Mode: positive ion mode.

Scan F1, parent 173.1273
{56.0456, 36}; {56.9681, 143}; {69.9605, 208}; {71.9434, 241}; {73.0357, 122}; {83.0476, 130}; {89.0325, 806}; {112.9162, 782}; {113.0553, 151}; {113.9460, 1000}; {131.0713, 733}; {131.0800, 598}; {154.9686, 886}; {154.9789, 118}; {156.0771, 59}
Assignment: Precursor loses C3H6 to 131.0800. It comes off at 0.1 min.

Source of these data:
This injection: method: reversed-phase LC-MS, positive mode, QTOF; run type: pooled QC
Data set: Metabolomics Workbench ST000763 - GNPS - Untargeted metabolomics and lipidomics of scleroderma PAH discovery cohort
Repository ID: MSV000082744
